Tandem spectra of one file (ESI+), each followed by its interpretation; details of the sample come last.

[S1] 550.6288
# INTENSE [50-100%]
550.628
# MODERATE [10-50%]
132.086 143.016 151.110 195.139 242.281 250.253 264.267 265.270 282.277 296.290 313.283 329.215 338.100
Best ion formula, uncertain: C38H80N+. Some main peaks are unassigned, so the spectrum may be mixed. It comes off at 10.3 min.

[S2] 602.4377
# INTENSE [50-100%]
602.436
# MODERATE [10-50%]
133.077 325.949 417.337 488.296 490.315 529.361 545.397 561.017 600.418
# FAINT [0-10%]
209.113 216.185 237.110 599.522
Best ion formula, uncertain: C34H61NNaO6+. This scan alone may not settle the call. It comes off at 10.3 min.

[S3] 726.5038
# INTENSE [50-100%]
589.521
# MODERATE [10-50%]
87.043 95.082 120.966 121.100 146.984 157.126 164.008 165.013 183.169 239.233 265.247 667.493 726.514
Tentatively the lipid PE 33:1 (C38H74NO8P, [M+Na]+). It comes off at 10.3 min.
Annotated peaks: 164.008 = C2H8NNaO4P+; 146.984 = C4H4O4P+

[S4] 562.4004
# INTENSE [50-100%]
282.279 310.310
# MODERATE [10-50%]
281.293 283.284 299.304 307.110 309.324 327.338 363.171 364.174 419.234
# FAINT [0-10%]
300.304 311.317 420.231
Best ion formula, uncertain: C33H57NO4P+. It comes off at 10.3 min.
Structure candidates for C33H53O4P [M+NH4]+, most likely first: bis(2,4-ditert-butylphenyl) pentyl phosphate, CCCCCOP(=O)(Oc1ccc(C(C)(C)C)cc1C(C)(C)C)Oc1ccc(C(C)(C)C)cc1C(C)(C)C: 0.12; not listed: 0.88
Annotated peaks: 420.231 = C23H35NO4P+; 419.234 = C24H36O4P+; 363.171 = C20H28O4P+; 310.310 = C20H40NO+; 282.279 = C18H36NO+

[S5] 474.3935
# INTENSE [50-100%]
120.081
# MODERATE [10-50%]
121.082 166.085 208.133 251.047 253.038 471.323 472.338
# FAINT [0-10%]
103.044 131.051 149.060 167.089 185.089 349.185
Likely formula C30H51NO3 ([M+H]+, ion C30H52NO3+). Class: Carboxylic acids and derivatives. It comes off at 10.4 min.
Structure candidates for C30H51NO3 [M+H]+, most likely first: propan-2-yl (2S)-2-(octadecanoylamino)-3-phenylpropanoate, CCCCCCCCCCCCCCCCCC(=O)NC(Cc1ccccc1)C(=O)OC(C)C: 0.09; Phe-C21:0, CCCCCCCCCCCCCCCCCCCCC(=O)NC(Cc1ccccc1)C(=O)O (in silico): 0.05; not listed: 0.86
Annotated peaks: 208.133 = C12H18NO2+; 166.085 = C9H12NO2+; 149.060 = C9H9O2+; 120.081 = C8H10N+

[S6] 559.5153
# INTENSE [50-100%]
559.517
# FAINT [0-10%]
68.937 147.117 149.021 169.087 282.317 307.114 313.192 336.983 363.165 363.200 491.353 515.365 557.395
Best ion formula, uncertain: C34H68N2NaO2+. Another ion of the same compound would help confirm this. It comes off at 10.4 min.

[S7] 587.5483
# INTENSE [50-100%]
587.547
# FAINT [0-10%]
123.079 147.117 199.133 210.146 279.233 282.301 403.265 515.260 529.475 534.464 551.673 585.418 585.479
The ion is C36H72N2NaO2+. Another ion of the same compound would help confirm this. It comes off at 10.4 min.

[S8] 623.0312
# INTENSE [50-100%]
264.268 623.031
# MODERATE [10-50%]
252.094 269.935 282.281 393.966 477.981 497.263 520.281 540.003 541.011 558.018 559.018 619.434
Precursor loses CH2O2 + H2O to 559.018. No formula scored well. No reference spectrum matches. It comes off at 10.5 min.

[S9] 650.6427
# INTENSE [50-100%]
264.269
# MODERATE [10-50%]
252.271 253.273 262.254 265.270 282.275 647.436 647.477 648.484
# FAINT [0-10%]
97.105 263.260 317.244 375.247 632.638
Likely formula C42H83NO3 ([M+H]+, ion C42H84NO3+). It comes off at 10.6 min.

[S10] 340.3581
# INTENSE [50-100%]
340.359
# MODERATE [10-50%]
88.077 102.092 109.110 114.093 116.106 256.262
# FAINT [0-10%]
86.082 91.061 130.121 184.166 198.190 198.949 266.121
Best ion formula, uncertain: C22H46NO+. It comes off at 10.7 min.

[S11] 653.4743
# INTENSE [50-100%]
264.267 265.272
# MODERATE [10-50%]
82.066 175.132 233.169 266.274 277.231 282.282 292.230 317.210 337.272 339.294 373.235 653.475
Fragments with one fitting formula: 82.066 C5H8N+. No formula scored well. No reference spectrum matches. It comes off at 10.7 min.

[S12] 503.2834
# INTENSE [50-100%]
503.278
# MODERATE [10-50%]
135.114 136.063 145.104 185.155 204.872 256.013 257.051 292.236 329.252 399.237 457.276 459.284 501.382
Precursor loses CH2O2 to 457.276. No formula scored well. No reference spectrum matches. It comes off at 10.8 min.

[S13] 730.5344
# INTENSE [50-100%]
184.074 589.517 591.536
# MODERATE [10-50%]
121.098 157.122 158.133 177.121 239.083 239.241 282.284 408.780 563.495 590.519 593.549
Best ion formula, uncertain: C40H77NO8P+. It comes off at 10.8 min.
Annotated peaks: 593.549 = C38H73O4+; 591.536 = C38H71O4+; 589.517 = C38H69O4+; 239.083 = C12H16O3P+; 157.122 = C9H17O2+

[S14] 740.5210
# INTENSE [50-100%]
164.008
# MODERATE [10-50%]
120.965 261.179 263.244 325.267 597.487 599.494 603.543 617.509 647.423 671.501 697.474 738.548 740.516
Best ion formula, uncertain: C39H76NNaO8P+. It comes off at 10.8 min.
Annotated peaks: 740.516 = C39H76NNaO8P+ precursor; 697.474 = C37H71NaO8P+ (C2H5N lost); 164.008 = C2H8NNaO4P+

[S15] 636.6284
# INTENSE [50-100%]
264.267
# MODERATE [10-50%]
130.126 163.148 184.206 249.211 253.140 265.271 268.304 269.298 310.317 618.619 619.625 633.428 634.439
Tentatively the lipid Cer 41:1;O2 (C41H81NO3, [M+H]+). Some main peaks are unassigned, so the spectrum may be mixed. It comes off at 10.8 min.

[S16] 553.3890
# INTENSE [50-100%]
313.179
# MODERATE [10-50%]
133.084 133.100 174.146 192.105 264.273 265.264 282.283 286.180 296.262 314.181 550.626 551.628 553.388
Best ion formula, uncertain: C30H58NaO5S+. This scan alone may not settle the call. Some main peaks are unassigned, so the spectrum may be mixed. It comes off at 10.9 min.

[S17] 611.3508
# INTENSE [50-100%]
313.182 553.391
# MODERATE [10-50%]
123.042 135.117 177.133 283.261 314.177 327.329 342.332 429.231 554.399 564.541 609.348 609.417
Fragments with one fitting formula: 135.117 C10H15+. No formula scored well. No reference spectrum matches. It comes off at 10.9 min.

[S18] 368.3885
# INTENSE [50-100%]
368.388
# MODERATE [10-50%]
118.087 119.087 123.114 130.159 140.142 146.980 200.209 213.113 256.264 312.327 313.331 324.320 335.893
Best ion formula, uncertain: C24H50NO+. It comes off at 11.0 min.

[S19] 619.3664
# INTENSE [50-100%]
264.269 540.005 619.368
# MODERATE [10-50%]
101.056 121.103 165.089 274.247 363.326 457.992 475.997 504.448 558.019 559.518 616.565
No formula scored well. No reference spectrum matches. It comes off at 11.1 min.

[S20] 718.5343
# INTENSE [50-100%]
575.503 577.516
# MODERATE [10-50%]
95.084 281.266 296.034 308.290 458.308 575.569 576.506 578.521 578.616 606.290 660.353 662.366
Best ion formula, uncertain: C39H77NO8P+. It comes off at 11.1 min.

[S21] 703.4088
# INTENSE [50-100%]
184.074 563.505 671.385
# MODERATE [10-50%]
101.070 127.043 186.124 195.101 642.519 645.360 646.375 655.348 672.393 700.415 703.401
Precursor loses CH4O to 671.385. Fragments with one fitting formula: 101.070 C4H9N2O+. No formula scored well. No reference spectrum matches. It comes off at 11.3 min.

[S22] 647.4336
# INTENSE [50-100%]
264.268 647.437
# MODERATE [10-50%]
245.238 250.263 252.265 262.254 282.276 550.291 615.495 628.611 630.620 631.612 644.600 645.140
No formula scored well. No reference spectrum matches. It comes off at 11.3 min.

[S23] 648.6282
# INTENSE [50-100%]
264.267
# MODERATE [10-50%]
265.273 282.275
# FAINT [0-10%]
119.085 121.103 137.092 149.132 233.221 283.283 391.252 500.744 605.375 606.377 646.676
Probably Cer 42:2;O2, C42H81NO3, as [M+H]+. It comes off at 11.3 min.
Annotated peaks: 264.267 = C18H34N+; 149.132 = C11H17+; 121.103 = C9H13+; 119.085 = C9H11+

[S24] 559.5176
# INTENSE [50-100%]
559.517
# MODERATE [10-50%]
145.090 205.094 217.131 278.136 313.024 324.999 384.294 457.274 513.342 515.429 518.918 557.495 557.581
Best ion formula, uncertain: C34H68N2NaO2+. Another ion of the same compound would help confirm this. Some main peaks are unassigned, so the spectrum may be mixed. It comes off at 11.4 min.

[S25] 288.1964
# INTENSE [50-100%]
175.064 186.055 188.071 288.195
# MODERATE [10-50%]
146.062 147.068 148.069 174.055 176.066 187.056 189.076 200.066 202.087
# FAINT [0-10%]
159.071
The ion is C18H26NO2+. This scan alone may not settle the call. It comes off at 11.4 min.
Annotated peaks: 288.195 = C18H26NO2+ precursor; 202.087 = C12H12NO2+ (C6H14 lost); 188.071 = C11H10NO2+; 174.055 = C10H8NO2+

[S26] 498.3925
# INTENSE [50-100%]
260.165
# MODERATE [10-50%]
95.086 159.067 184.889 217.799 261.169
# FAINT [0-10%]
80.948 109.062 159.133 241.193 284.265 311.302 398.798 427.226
Best ion formula, uncertain: C32H52NO3+. It comes off at 11.5 min.
Annotated peaks: 260.165 = C16H22NO2+; 95.086 = C7H11+

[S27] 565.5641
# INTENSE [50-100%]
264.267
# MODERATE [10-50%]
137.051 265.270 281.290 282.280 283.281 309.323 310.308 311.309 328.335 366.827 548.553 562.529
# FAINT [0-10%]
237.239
Best ion formula, uncertain: C36H73N2O2+. This scan alone may not settle the call. It comes off at 11.6 min.

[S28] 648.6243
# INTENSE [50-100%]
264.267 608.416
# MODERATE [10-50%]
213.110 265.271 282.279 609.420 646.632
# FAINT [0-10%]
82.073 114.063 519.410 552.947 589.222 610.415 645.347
Best ion formula, uncertain: C42H82NO3+. This scan alone may not settle the call. It comes off at 11.7 min.

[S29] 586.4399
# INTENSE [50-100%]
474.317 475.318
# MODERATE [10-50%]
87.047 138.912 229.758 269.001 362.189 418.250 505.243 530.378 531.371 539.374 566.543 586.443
Likely formula C36H60NO3P ([M+H]+, ion C36H61NO3P+). This scan alone may not settle the call. It comes off at 11.7 min.
Structure candidates for C36H60NO3P [M+H]+, most likely first: CCCCN(CCCC)P(=O)(Oc1ccc(C(C)(C)C)cc1C(C)(C)C)Oc1ccc(C(C)(C)C)cc1C(C)(C)C (in silico): 0.09; CC(C)(C)c1cc(C(C)(C)C)c(OP(N)(=O)Oc2c(C(C)(C)C)cc(C(C)(C)C)cc2C(C)(C)C)c(C(C)(C)C)c1 (in silico): 0.03; not listed: 0.88
Annotated peaks: 586.443 = C36H61NO3P+ precursor; 530.378 = C32H53NO3P+ (C4H8 lost); 474.317 = C28H45NO3P+; 418.250 = C24H37NO3P+; 362.189 = C20H29NO3P+

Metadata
Study organism: Homo sapiens
Acquired on: maXis
Preparation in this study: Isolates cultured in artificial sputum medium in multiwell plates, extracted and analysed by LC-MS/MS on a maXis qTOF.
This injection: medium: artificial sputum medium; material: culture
Dataset: CF Strains ASM Media
Accession: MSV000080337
